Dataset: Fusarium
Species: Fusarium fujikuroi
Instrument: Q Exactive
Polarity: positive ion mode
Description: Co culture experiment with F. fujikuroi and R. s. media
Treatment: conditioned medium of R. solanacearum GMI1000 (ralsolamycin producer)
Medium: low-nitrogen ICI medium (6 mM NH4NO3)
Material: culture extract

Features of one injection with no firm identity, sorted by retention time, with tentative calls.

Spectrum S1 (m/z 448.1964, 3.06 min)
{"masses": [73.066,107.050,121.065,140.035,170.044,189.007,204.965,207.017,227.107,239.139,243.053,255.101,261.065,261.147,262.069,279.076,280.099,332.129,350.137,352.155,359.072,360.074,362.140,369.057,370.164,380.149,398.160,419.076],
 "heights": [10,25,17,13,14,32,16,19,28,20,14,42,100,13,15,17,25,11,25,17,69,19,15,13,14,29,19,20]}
Ion formula probably C23H30NO8+. Confidence 0.58.
Peaks:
  107.050: C7H7O+
  207.017: C9H5NO5+•
  227.107: C15H15O2+
  243.053: C13H9NO4+•
  255.101: C16H15O3+
  261.065: C13H11NO5+•
  279.076: C13H13NO6+•
  332.129: C21H18NO3+
  350.137: C18H22O7+•
  352.155: C21H22NO4+ loss of C2H8O4
  362.140: C22H20NO4+ loss of CH10O4
  370.164: C18H26O8+•
  380.149: C22H22NO5+ loss of CH8O3
  398.160: C22H24NO6+ loss of CH6O2

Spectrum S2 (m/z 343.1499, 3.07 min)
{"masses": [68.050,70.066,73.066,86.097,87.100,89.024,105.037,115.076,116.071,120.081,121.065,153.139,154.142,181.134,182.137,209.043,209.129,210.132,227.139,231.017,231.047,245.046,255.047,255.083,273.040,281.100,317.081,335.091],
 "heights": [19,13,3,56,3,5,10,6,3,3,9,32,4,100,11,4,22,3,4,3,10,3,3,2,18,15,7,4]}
Ion formula probably C15H23N2O7+. The call may need more than this one scan. Confidence 0.51.
Peaks:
  68.050: C4H6N+
  70.066: C4H8N+
  86.097: C5H12N+
  89.024: C3H5O3+
  115.076: C6H11O2+
  153.139: C9H17N2+
  181.134: C10H17N2O+
  209.129: C11H17N2O2+
  227.139: C11H19N2O3+

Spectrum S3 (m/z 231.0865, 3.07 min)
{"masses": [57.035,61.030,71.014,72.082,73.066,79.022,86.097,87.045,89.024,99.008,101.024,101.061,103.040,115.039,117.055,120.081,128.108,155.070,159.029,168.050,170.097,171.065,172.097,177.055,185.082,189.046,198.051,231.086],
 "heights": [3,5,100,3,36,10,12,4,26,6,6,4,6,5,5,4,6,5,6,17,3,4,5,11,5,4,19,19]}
Neutral losses: 3 H2O to 177.055. Low-mass fragments fit 117.055 C5H9O3+, 103.040 C4H7O3+, 101.024 C4H5O3+, 99.008 C4H3O3+, 89.024 C3H5O3+, 73.066 C4H9O+, 71.014 C3H3O2+. Formula: undetermined. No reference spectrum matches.

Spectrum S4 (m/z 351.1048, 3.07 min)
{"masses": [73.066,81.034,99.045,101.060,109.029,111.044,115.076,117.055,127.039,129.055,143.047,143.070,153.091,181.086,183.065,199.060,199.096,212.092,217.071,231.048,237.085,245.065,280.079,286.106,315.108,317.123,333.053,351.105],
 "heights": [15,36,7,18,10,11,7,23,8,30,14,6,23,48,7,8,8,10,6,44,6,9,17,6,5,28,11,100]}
Likely formula C15H20O8 ([M+Na]+, ion C15H20NaO8+). Confidence 0.77.
Peaks:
  73.066: C4H9O+
  81.034: C5H5O+
  99.045: C5H7O2+
  101.060: C5H9O2+
  109.029: C6H5O2+
  111.044: C6H7O2+
  115.076: C6H11O2+
  117.055: C5H9O3+
  127.039: C6H7O3+
  129.055: C6H9O3+
  143.047: C8H8NaO+
  143.070: C7H11O3+
  153.091: C9H13O2+
  181.086: C10H13O3+
  199.060: C9H11O5+
  199.096: C10H15O4+
  217.071: C9H13O6+
  231.048: C7H12NaO7+
  245.065: C10H13O7+
  286.106: C13H18O7+•
  315.108: C14H19O8+ loss of CHNa
  351.105: precursor

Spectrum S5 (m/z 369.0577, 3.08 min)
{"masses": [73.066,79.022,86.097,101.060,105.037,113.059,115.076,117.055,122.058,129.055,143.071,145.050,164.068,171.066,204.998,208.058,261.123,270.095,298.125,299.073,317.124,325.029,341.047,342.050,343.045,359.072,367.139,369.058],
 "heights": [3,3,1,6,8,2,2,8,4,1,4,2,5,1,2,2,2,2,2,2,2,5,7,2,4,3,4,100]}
Low-mass fragments fit 129.055 C6H9O3+, 117.055 C5H9O3+, 115.076 C6H11O2+, 101.060 C5H9O2+, 86.097 C5H12N+, 73.066 C4H9O+. Formula: undetermined. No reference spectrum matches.

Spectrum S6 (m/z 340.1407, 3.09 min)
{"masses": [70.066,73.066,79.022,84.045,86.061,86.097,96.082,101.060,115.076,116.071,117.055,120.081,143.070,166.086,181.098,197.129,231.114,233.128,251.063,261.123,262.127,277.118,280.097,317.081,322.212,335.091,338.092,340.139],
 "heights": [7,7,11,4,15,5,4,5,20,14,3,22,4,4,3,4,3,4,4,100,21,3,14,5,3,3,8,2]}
Low-mass fragments fit 120.081 C8H10N+, 116.071 C5H10NO2+, 115.076 C6H11O2+, 101.060 C5H9O2+, 86.061 C4H8NO+, 73.066 C4H9O+, 70.066 C4H8N+. Ranked ion formulas (unconfirmed): C17H26NO2S2+, score 0.35. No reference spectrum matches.

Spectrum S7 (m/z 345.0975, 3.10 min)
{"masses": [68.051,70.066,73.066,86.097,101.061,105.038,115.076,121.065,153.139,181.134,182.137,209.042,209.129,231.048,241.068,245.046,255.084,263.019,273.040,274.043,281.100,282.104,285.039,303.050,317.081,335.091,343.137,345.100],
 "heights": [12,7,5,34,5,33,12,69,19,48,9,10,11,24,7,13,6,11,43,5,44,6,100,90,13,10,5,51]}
Low-mass fragments fit 153.139 C9H17N2+, 115.076 C6H11O2+, 86.097 C5H12N+, 70.066 C4H8N+, 68.051 C4H6N+. Formula: undetermined. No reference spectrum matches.

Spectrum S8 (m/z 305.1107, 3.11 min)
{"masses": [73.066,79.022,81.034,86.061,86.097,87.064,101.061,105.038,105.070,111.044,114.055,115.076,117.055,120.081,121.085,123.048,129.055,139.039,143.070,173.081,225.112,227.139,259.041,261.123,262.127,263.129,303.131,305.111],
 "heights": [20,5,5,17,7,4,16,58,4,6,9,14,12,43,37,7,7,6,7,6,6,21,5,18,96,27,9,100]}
Low-mass fragments fit 120.081 C8H10N+, 117.055 C5H9O3+, 115.076 C6H11O2+, 114.055 C5H8NO2+, 111.044 C6H7O2+, 101.061 C5H9O2+, 86.097 C5H12N+, 86.061 C4H8NO+, 81.034 C5H5O+, 73.066 C4H9O+. Formula: undetermined. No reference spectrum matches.

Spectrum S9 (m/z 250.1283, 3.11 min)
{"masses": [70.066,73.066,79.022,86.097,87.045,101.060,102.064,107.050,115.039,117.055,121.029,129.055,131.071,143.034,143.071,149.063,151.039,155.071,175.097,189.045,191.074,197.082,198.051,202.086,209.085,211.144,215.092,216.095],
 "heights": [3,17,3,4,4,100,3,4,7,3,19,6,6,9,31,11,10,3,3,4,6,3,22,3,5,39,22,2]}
Ion formula probably C10H20NO6+. This scan alone may not settle the call. Confidence 0.70.
Peaks:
  73.066: C4H9O+
  87.045: C4H7O2+
  101.060: C5H9O2+
  107.050: C7H7O+
  115.039: C5H7O3+
  121.029: C7H5O2+
  129.055: C6H9O3+
  131.071: C6H11O3+
  143.071: C7H11O3+
  151.039: C8H7O3+ loss of C2H13NO3
  215.092: C10H15O5+ loss of H2O + NH3

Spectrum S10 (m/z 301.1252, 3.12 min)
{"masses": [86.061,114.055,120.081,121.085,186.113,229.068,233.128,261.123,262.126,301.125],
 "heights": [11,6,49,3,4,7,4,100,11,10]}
Low-mass fragments fit 86.061 C4H8NO+. Formula: undetermined. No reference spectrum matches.

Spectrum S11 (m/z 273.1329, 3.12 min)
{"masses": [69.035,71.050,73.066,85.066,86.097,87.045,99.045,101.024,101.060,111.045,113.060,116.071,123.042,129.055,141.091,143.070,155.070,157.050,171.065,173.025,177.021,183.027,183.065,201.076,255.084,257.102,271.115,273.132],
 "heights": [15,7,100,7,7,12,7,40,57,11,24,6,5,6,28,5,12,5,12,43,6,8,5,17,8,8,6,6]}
Neutral losses: C5H8O4 to 141.091. Low-mass fragments fit 129.055 C6H9O3+, 116.071 C5H10NO2+, 113.060 C6H9O2+, 111.045 C6H7O2+, 101.060 C5H9O2+, 101.024 C4H5O3+, 99.045 C5H7O2+, 87.045 C4H7O2+, 86.097 C5H12N+, 85.066 C5H9O+, 73.066 C4H9O+, 71.050 C4H7O+, 69.035 C4H5O+. Formula: undetermined. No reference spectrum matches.

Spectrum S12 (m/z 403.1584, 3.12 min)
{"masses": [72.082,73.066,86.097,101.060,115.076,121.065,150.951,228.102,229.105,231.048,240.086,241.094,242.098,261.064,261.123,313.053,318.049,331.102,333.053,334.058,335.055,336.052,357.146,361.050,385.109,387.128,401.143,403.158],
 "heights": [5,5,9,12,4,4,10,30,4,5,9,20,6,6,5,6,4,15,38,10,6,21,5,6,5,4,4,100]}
Likely calcium adduct ion: CaC16H31N2O5S+. Confidence 0.50.

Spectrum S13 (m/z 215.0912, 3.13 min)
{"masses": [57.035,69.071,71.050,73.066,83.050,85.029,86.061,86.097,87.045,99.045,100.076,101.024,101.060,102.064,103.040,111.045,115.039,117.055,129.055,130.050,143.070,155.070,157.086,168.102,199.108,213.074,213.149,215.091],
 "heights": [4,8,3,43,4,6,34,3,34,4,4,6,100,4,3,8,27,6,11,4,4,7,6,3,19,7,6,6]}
Ion formula probably C10H15O5+. This scan alone may not settle the call. Confidence 0.86.
Peaks:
  57.035: C3H5O+
  69.071: C5H9+
  73.066: C4H9O+
  83.050: C5H7O+
  85.029: C4H5O2+
  87.045: C4H7O2+
  99.045: C5H7O2+
  101.024: C4H5O3+
  101.060: C5H9O2+
  111.045: C6H7O2+
  115.039: C5H7O3+
  117.055: C5H9O3+ loss of C5H6O2
  129.055: C6H9O3+ loss of C4H6O2
  155.070: C8H11O3+ loss of C2H4O2
  157.086: C8H13O3+ loss of C2H2O2
  215.091: precursor

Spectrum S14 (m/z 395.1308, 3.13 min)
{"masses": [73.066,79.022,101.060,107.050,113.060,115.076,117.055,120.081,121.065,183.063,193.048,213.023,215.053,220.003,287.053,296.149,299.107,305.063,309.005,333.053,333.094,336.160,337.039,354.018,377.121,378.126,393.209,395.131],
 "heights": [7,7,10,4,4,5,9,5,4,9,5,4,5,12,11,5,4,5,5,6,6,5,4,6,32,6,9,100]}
Neutral losses: H2O to 377.121. Low-mass fragments fit 120.081 C8H10N+, 117.055 C5H9O3+, 107.050 C7H7O+, 101.060 C5H9O2+, 73.066 C4H9O+. Formula: undetermined. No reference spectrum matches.

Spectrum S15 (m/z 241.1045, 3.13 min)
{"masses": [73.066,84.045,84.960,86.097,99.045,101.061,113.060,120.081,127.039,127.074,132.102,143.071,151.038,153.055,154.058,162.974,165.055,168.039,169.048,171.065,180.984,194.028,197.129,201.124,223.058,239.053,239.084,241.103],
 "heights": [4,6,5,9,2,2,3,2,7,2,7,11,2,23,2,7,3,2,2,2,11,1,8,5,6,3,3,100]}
Low-mass fragments fit 113.060 C6H9O2+, 101.061 C5H9O2+, 99.045 C5H7O2+, 73.066 C4H9O+. Formula: undetermined. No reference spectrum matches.

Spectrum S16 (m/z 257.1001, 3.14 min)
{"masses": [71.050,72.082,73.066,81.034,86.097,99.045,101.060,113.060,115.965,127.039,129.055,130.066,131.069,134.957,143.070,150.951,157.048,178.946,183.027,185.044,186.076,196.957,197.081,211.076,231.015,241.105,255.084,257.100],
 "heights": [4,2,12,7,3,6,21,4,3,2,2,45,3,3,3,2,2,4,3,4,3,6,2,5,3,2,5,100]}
Ion formula probably C10H18NaO6+. Another ion of the same compound would help confirm this.

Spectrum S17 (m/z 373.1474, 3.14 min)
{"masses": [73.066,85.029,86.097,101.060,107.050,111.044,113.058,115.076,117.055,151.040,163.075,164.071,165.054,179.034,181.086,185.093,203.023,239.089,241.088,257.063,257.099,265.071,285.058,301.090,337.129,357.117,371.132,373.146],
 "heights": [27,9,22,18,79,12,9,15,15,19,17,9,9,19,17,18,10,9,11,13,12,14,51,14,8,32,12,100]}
Neutral losses: 2 H2O to 337.129. Low-mass fragments fit 117.055 C5H9O3+, 107.050 C7H7O+, 101.060 C5H9O2+, 86.097 C5H12N+, 85.029 C4H5O2+, 73.066 C4H9O+. Formula: undetermined. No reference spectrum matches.

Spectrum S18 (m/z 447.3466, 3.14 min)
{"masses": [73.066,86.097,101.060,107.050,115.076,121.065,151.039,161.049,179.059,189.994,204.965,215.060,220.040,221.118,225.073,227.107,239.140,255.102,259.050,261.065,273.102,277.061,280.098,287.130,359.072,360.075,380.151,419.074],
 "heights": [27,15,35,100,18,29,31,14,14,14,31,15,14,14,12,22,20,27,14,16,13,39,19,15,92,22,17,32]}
Low-mass fragments fit 115.076 C6H11O2+, 107.050 C7H7O+, 101.060 C5H9O2+, 86.097 C5H12N+, 73.066 C4H9O+. Formula: undetermined. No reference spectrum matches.

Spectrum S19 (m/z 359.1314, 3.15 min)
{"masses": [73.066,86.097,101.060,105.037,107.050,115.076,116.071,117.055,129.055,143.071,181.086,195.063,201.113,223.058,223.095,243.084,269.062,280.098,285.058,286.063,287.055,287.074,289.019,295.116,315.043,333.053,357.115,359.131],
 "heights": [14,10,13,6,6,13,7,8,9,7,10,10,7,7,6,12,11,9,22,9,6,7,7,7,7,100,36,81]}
Low-mass fragments fit 143.071 C7H11O3+, 129.055 C6H9O3+, 117.055 C5H9O3+, 116.071 C5H10NO2+, 115.076 C6H11O2+, 107.050 C7H7O+, 101.060 C5H9O2+, 86.097 C5H12N+, 73.066 C4H9O+. Formula: undetermined. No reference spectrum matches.
